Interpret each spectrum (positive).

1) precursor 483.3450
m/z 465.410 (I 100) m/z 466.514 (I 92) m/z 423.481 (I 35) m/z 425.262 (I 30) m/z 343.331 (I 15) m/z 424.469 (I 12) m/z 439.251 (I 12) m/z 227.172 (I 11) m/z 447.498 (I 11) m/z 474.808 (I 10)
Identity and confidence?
Best ion formula, uncertain: C29H48NaO4+. Another ion of the same compound would help confirm this. tR 4916 s.

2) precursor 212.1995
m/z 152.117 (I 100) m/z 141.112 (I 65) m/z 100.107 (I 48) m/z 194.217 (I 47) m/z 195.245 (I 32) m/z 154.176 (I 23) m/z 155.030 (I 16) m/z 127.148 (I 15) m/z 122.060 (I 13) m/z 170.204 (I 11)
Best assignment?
Best ion formula, uncertain: C13H26NO+. This scan alone may not settle the call. Much of the strong signal is not assigned to this ion. tR 5387 s.

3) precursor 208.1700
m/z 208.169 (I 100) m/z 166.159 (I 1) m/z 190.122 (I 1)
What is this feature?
Best ion formula, uncertain: C13H22NO+. This scan alone may not settle the call. Confidence 0.87. tR 5235 s.

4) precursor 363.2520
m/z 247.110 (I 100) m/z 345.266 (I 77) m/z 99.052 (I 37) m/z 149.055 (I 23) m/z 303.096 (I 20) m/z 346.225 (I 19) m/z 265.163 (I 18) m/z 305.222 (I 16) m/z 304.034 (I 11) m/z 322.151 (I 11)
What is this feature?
Composition C22H35O4+; not identified further. This scan alone may not settle the call. Much of the strong signal is not assigned to this ion. tR 5108 s.

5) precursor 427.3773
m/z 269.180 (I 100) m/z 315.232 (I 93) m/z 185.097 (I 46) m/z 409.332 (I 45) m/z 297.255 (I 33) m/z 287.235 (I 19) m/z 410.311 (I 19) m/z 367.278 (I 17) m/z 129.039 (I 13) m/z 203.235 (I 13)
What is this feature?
Best ion formula, uncertain: C26H51O4+. This scan alone may not settle the call. Much of the strong signal is not assigned to this ion. tR 5100 s.

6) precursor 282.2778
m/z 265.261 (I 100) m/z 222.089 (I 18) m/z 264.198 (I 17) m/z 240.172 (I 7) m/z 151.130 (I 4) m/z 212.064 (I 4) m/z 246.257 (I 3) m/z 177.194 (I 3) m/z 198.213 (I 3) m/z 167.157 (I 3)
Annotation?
Best ion formula, uncertain: C18H36NO+. Much of the strong signal is not assigned to this ion. tR 4861 s.

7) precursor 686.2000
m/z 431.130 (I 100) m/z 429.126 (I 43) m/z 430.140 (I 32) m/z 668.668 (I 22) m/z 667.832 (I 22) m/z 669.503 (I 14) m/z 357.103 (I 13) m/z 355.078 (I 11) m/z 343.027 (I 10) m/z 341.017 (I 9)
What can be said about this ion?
Likely siloxane background ion. This scan alone may not settle the call. Confidence 0.93. tR 5310 s.

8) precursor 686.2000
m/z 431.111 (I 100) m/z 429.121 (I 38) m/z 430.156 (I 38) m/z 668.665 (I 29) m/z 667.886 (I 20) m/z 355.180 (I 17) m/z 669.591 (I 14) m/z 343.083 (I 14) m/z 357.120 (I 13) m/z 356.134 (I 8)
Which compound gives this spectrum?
Likely siloxane background ion. This scan alone may not settle the call. Confidence 0.93. tR 5141 s.

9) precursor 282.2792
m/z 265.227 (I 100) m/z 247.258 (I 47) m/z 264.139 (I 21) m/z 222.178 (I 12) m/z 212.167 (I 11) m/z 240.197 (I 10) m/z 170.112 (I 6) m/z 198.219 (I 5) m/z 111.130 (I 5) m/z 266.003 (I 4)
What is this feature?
Best ion formula, uncertain: C18H36NO+. Much of the strong signal is not assigned to this ion. tR 5024 s.

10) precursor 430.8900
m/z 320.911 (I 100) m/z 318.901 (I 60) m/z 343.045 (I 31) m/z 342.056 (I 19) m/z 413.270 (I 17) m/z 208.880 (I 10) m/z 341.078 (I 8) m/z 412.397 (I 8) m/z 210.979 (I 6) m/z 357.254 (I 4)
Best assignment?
Likely inorganic or metal-containing ion. This scan alone may not settle the call. Confidence 0.78. tR 4843 s.

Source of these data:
Organism: Homo sapiens
Acquired on: LTQ Orbitrap Velos
Method: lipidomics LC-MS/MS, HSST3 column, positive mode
Material: primary lung fibroblasts
Treatment: icMERS-CoV infection
Time: 36 h
Project: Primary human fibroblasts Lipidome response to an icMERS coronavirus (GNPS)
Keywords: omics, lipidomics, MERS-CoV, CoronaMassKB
